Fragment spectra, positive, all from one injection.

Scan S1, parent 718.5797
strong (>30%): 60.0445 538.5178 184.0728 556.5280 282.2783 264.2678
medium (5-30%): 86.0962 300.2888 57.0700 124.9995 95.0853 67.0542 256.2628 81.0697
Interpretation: Losses from the precursor: C6H10O5 to 556.5280, C6H12O6 to 538.5178. Low-mass fragments fit 95.0853 C7H11+, 86.0962 C5H12N+, 81.0697 C6H9+, 67.0542 C5H7+, 60.0445 C2H6NO+, 57.0700 C4H9+. Observed at 210 s.

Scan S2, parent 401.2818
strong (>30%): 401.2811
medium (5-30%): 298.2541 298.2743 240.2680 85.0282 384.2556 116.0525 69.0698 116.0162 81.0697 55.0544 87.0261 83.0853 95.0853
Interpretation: Likely formula C21H40N2O3S ([M+H]+, ion C21H41N2O3S+). This scan alone may not settle the call. Observed at 211 s.
Ranked candidates for C21H40N2O3S [M+H]+: CCCCCCCCCCCCCCCC1NC(C(=O)NCC(=O)O)CS1 (in silico), p=14%; none of these, p=86%
Annotated peaks: m/z 55.0544 C4H7+; m/z 69.0698 C5H9+; m/z 81.0697 C6H9+; m/z 83.0853 C6H11+; m/z 85.0282 C4H5O2+; m/z 87.0261 C4H7S+; m/z 95.0853 C7H11+; m/z 116.0162 C4H6NOS+; m/z 116.0525 C5H10NS+; m/z 240.2680 C16H34N+; m/z 298.2743 C18H36NO2+; m/z 384.2556 C21H38NO3S+ (NH3 lost); m/z 401.2811 precursor

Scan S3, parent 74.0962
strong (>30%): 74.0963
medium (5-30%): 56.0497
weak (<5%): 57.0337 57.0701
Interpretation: Ion formula probably C4H12N+. Observed at 209 s.

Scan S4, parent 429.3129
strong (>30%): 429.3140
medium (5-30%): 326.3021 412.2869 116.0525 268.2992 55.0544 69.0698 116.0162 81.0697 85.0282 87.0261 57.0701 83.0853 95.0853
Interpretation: Likely formula C23H44N2O3S ([M+H]+, ion C23H45N2O3S+). Observed at 207 s.
Ranked candidates for C23H44N2O3S [M+H]+: CCCCCCCCCCCCCCCCCC1NC(C(=O)NCC(=O)O)CS1 (in silico), p=17%; none of these, p=83%
Annotated peaks: m/z 55.0544 C4H7+; m/z 57.0701 C4H9+; m/z 69.0698 C5H9+; m/z 81.0697 C6H9+; m/z 83.0853 C6H11+; m/z 85.0282 C4H5O2+; m/z 87.0261 C4H7S+; m/z 95.0853 C7H11+; m/z 116.0162 C4H6NOS+; m/z 116.0525 C5H10NS+; m/z 268.2992 C18H38N+; m/z 412.2869 C23H42NO3S+ (NH3 lost); m/z 429.3140 precursor

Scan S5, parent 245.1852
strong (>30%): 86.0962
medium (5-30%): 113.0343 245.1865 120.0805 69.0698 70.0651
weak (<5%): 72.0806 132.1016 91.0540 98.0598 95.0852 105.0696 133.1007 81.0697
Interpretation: [M+H]+ of C12H24N2O3; probably H-Leu-Ile-OH, CCC(C)C(NC(=O)C(N)CC(C)C)C(=O)O or a near isomer. Class: Carboxylic acids and derivatives. Observed at 198 s.
Ranked candidates for C12H24N2O3 [M+H]+: H-Leu-Ile-OH, CCC(C)C(NC(=O)C(N)CC(C)C)C(=O)O, p=8%; Leucylleucine, CC(C)CC(N)C(=O)NC(CC(C)C)C(=O)O, p=5%; H-Ile-Leu-OH, CCC(C)C(N)C(=O)NC(CC(C)C)C(=O)O, p=5%; Isoleucylisoleucine, CCC(C)C(N)C(=O)NC(C(=O)O)C(C)CC, p=4%; none of these, p=78%
Annotated peaks: m/z 69.0698 C5H9+; m/z 70.0651 C4H8N+; m/z 86.0962 C5H12N+; m/z 113.0343 C4H5N2O2+; m/z 120.0805 C8H10N+; m/z 245.1865 precursor

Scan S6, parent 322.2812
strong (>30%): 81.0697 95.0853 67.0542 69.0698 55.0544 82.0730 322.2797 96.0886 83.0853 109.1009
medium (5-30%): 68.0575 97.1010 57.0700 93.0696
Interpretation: A weak lead: FA 20:2;O methyl ester, C21H38O3, [M+H-H2O]+. What was isolated is the M+1 isotope of that ion. Observed at 211 s.

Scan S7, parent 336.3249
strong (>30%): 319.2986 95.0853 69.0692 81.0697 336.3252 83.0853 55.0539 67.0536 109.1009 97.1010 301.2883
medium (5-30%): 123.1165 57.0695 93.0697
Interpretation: A weak lead: FA 22:2 amide, C22H41NO, [M+H]+. Observed at 204 s.
Annotated peaks: m/z 55.0539 C4H7+; m/z 57.0695 C4H9+; m/z 67.0536 C5H7+; m/z 69.0692 C5H9+; m/z 81.0697 C6H9+; m/z 83.0853 C6H11+; m/z 93.0697 C7H9+; m/z 95.0853 C7H11+; m/z 97.1010 C7H13+; m/z 109.1009 C8H13+; m/z 123.1165 C9H15+; m/z 301.2883 C22H37+ (H2O + NH3 lost); m/z 319.2986 C22H39O+ (NH3 lost); m/z 336.3252 precursor

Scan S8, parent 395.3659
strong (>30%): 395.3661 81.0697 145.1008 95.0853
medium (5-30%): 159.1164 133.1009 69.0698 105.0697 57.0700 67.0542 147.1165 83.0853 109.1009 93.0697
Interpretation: Likely formula C29H50O2 ([M+H-2H2O]+, ion C29H47+). Class: Steroids and steroid derivatives. Observed at 209 s.
Annotated peaks: m/z 57.0700 C4H9+; m/z 67.0542 C5H7+; m/z 69.0698 C5H9+; m/z 81.0697 C6H9+; m/z 83.0853 C6H11+; m/z 93.0697 C7H9+; m/z 95.0853 C7H11+; m/z 105.0697 C8H9+; m/z 109.1009 C8H13+; m/z 133.1009 C10H13+; m/z 145.1008 C11H13+; m/z 147.1165 C11H15+; m/z 159.1164 C12H15+; m/z 395.3661 precursor

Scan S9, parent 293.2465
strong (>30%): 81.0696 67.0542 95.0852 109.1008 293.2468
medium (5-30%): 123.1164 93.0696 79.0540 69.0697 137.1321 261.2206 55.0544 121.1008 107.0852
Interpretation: A weak lead: FA 18:3 methyl ester, C19H32O2, [M+H]+. Observed at 201 s.
Annotated peaks: m/z 55.0544 C4H7+; m/z 67.0542 C5H7+; m/z 69.0697 C5H9+; m/z 79.0540 C6H7+; m/z 81.0696 C6H9+; m/z 93.0696 C7H9+; m/z 95.0852 C7H11+; m/z 107.0852 C8H11+; m/z 109.1008 C8H13+; m/z 121.1008 C9H13+; m/z 123.1164 C9H15+; m/z 137.1321 C10H17+; m/z 261.2206 C18H29O+ (CH4O lost); m/z 293.2468 precursor

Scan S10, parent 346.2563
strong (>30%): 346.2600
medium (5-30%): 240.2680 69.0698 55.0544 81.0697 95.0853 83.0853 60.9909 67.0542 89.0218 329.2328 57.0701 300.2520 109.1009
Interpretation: Losses from the precursor: CH2O2 to 300.2520. Low-mass fragments fit 109.1009 C8H13+, 95.0853 C7H11+, 83.0853 C6H11+, 81.0697 C6H9+, 69.0698 C5H9+, 67.0542 C5H7+, 57.0701 C4H9+, 55.0544 C4H7+. Observed at 204 s.

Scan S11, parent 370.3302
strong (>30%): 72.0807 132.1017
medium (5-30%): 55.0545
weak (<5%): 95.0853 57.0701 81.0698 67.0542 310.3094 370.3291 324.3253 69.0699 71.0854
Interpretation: [M+H]+ of C22H43NO3; a weak lead is 2-(heptadecanoylamino)pentanoic acid, CCCCCCCCCCCCCCCCC(=O)NC(CCC)C(=O)O or something close to it. Class: Carboxylic acids and derivatives. Observed at 203 s.
Ranked candidates for C22H43NO3 [M+H]+: 2-(heptadecanoylamino)pentanoic acid, CCCCCCCCCCCCCCCCC(=O)NC(CCC)C(=O)O, p=11%; none of these, p=89%
Annotated peaks: m/z 55.0545 C4H7+; m/z 57.0701 C4H9+; m/z 72.0807 C4H10N+; m/z 81.0698 C6H9+; m/z 95.0853 C7H11+; m/z 132.1017 C6H14NO2+; m/z 370.3291 precursor

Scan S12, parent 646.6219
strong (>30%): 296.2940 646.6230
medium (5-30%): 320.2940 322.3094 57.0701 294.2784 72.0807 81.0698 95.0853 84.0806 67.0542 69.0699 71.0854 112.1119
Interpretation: Low-mass fragments fit 112.1119 C7H14N+, 95.0853 C7H11+, 84.0806 C5H10N+, 81.0698 C6H9+, 72.0807 C4H10N+, 71.0854 C5H11+, 69.0699 C5H9+, 67.0542 C5H7+, 57.0701 C4H9+. Ranked ion formulas (unconfirmed): C41H80N3O2+ 0.34. Observed at 198 s.

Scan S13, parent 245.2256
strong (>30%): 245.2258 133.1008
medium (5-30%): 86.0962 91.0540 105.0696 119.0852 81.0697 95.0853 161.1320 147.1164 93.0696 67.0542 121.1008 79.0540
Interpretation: Low-mass fragments fit 161.1320 C12H17+, 147.1164 C11H15+, 133.1008 C10H13+, 121.1008 C9H13+, 119.0852 C9H11+, 105.0696 C8H9+, 95.0853 C7H11+, 93.0696 C7H9+, 91.0540 C7H7+, 81.0697 C6H9+, 79.0540 C6H7+, 67.0542 C5H7+. Commonly read as 91.0540 (benzyl or tropylium), though other structures fit. Observed at 208 s.

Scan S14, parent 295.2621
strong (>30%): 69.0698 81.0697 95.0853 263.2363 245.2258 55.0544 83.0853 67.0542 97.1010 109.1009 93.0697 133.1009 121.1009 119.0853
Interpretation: A weak lead: FA 18:1;O methyl ester, C19H36O3, [M+H-H2O]+. Observed at 206 s.
Annotated peaks: m/z 55.0544 C4H7+; m/z 67.0542 C5H7+; m/z 69.0698 C5H9+; m/z 81.0697 C6H9+; m/z 83.0853 C6H11+; m/z 93.0697 C7H9+; m/z 95.0853 C7H11+; m/z 97.1010 C7H13+; m/z 109.1009 C8H13+; m/z 119.0853 C9H11+; m/z 121.1009 C9H13+; m/z 133.1009 C10H13+; m/z 245.2258 C18H29+ (CH6O2 lost); m/z 263.2363 C18H31O+ (CH4O lost)

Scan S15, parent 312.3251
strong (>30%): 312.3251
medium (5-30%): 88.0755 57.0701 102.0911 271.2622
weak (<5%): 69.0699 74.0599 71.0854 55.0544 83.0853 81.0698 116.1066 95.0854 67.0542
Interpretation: [M+H]+ of C20H41NO; a weak lead is Icosanamide, CCCCCCCCCCCCCCCCCCCC(N)=O or something close to it. Class: Fatty Acyls. Observed at 209 s.
Ranked candidates for C20H41NO [M+H]+: Icosanamide, CCCCCCCCCCCCCCCCCCCC(N)=O, p=35%; none of these, p=65%
Annotated peaks: m/z 55.0544 C4H7+; m/z 57.0701 C4H9+; m/z 67.0542 C5H7+; m/z 69.0699 C5H9+; m/z 71.0854 C5H11+; m/z 74.0599 C3H8NO+; m/z 81.0698 C6H9+; m/z 83.0853 C6H11+; m/z 88.0755 C4H10NO+; m/z 95.0854 C7H11+; m/z 102.0911 C5H12NO+; m/z 116.1066 C6H14NO+; m/z 312.3251 precursor

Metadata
Sample origin: Mus musculus
Mass spectrometer: Q Exactive
Health: uninfected
Time: 89 days
Stomach position: left
Method: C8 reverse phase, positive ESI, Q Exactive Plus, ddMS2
Material: stomach tissue
Dataset: Mice GIMap Stomach Positive
